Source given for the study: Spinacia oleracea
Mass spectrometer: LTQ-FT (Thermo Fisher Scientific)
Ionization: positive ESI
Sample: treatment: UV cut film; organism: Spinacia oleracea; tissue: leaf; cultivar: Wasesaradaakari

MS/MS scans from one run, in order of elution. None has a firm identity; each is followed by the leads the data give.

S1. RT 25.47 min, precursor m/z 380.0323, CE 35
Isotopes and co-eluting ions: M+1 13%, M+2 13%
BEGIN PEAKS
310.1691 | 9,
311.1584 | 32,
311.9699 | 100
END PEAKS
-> Likely inorganic or metal-containing ion. A better scan would help confirm this. Confidence 0.78.

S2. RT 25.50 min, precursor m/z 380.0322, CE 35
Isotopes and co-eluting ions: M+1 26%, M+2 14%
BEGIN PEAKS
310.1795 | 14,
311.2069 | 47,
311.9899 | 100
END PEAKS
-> Likely inorganic or metal-containing ion. A better scan would help confirm this. Confidence 0.78.

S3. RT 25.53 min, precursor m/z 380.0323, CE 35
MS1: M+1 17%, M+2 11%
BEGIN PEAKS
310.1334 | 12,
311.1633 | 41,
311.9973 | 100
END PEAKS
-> Likely inorganic or metal-containing ion. A better scan would help confirm this. Confidence 0.78.

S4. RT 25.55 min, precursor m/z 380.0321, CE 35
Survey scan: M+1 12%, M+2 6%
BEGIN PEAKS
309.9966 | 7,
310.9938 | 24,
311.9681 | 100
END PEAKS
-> Likely inorganic or metal-containing ion. A better scan would help confirm this. Confidence 0.78.

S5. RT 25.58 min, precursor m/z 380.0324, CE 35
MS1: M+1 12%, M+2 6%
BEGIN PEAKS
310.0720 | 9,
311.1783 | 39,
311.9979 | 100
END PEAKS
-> Likely inorganic or metal-containing ion. A better scan would help confirm this. Confidence 0.78.

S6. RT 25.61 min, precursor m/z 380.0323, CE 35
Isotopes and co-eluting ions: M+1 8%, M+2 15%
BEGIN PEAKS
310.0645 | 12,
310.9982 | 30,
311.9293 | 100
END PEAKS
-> Likely inorganic or metal-containing ion. Confidence 0.80.

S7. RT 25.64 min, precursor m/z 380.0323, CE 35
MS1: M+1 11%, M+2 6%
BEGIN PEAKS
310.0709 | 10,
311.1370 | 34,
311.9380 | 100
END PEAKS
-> Likely inorganic or metal-containing ion. A better scan would help confirm this. Confidence 0.78.

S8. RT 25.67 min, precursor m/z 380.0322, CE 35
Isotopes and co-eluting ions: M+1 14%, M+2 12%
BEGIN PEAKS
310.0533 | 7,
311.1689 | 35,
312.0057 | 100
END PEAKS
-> Likely inorganic or metal-containing ion. A better scan would help confirm this. Confidence 0.78.
